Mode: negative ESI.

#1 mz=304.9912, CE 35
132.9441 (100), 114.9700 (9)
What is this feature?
Likely inorganic or metal-containing ion. A better scan would help confirm this. Retention time: 1032 s.

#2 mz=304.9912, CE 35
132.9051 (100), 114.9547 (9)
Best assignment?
Likely inorganic or metal-containing ion. A better scan would help confirm this. Retention time: 1034 s.

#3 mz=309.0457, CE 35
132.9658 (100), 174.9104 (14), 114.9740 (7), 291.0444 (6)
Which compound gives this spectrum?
Likely inorganic or metal-containing ion. Retention time: 1036 s.

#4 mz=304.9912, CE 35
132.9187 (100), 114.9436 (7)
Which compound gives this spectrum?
Likely inorganic or metal-containing ion. A better scan would help confirm this. Retention time: 1037 s.

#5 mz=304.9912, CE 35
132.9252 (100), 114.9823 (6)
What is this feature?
Likely inorganic or metal-containing ion. A better scan would help confirm this. Retention time: 1040 s.

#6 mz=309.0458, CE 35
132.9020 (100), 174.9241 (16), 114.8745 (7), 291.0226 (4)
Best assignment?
Likely inorganic or metal-containing ion. Retention time: 1041 s.

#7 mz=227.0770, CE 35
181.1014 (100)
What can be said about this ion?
Ion formula probably C7H15O8-. Another ion of the same compound would help confirm this. Much of the strong signal is not assigned to this ion. Retention time: 1042 s.

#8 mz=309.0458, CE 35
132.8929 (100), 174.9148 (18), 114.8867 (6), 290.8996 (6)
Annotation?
Likely inorganic or metal-containing ion. Retention time: 1044 s.

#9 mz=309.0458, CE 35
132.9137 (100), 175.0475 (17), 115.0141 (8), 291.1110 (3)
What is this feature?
Likely inorganic or metal-containing ion. A better scan would help confirm this. Retention time: 1046 s.

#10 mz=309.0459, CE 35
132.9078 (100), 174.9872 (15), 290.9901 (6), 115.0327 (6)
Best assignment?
Likely inorganic or metal-containing ion. A better scan would help confirm this. Retention time: 1049 s.

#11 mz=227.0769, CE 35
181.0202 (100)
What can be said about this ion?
Ion formula probably C7H15O8-. Another ion of the same compound would help confirm this. Much of the strong signal is not assigned to this ion. Retention time: 1050 s.

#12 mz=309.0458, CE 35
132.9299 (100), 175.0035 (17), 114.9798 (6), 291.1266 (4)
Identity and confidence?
Likely inorganic or metal-containing ion. A better scan would help confirm this. Retention time: 1051 s.

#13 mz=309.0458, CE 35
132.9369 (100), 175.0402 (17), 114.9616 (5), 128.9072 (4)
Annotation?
Likely inorganic or metal-containing ion. Retention time: 1054 s.

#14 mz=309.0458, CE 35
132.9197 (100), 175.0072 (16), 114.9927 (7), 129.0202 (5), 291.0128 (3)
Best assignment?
Likely inorganic or metal-containing ion. Retention time: 1056 s.

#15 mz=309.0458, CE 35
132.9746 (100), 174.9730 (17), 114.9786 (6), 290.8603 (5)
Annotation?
Likely inorganic or metal-containing ion. Retention time: 1059 s.

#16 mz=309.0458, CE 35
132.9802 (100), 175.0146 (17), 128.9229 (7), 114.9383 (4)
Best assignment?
Likely inorganic or metal-containing ion. Retention time: 1061 s.

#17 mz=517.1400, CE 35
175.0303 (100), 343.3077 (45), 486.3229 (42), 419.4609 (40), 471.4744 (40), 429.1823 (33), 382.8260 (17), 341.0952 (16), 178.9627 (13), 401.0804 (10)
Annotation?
Ion formula probably C18H29O17-. A better scan would help confirm this. Much of the strong signal is not assigned to this ion. Retention time: 1064 s.

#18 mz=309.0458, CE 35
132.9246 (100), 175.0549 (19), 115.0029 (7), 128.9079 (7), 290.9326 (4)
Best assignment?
Likely inorganic or metal-containing ion. A better scan would help confirm this. Retention time: 1064 s.

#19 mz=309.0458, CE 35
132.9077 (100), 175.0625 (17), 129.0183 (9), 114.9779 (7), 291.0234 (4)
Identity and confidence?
Likely inorganic or metal-containing ion. A better scan would help confirm this. Retention time: 1066 s.

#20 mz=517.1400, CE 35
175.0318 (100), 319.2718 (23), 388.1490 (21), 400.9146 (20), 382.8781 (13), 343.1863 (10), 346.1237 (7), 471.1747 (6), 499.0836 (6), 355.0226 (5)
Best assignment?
Ion formula probably C18H29O17-. A better scan would help confirm this. Much of the strong signal is not assigned to this ion. Retention time: 1067 s.

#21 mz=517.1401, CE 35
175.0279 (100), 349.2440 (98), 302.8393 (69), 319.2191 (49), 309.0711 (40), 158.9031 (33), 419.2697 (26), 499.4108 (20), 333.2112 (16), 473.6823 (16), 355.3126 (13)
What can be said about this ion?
Ion formula probably C18H29O17-. A better scan would help confirm this. Much of the strong signal is not assigned to this ion. Retention time: 1069 s.

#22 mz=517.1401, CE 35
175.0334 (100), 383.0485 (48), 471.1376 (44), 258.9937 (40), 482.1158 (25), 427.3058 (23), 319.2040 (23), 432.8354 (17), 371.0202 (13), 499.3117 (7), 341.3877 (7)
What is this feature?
Ion formula probably C18H29O17-. Much of the strong signal is not assigned to this ion. Retention time: 1072 s.

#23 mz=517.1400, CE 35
175.0239 (100, C6H7O6-), 380.8877 (18), 481.2249 (12), 345.1126 (10), 469.9116 (8), 489.7725 (7), 499.1533 (6), 471.4661 (4)
What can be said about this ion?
Ion formula probably C18H29O17-. A better scan would help confirm this. Retention time: 1076 s.

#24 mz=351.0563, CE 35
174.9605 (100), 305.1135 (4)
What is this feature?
Likely inorganic or metal-containing ion. Retention time: 1077 s.

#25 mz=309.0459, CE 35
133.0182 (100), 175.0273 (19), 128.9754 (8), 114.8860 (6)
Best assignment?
Candidate ion formulas, none certain: C14H14ClN2O2S- (77% of fragment height). Retention time: 1079 s.

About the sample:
Listed for the study as a whole: Petroselinum crispum, blank sample
Instrument: LTQ-FT (Thermo Fisher Scientific)
Sample metadata: tissue: shoot; cultivar: Paramount; treatment: cultivation shelf grown; organism: Petroselinum crispum
Data set: LC-MS analysis of parsley
Accession: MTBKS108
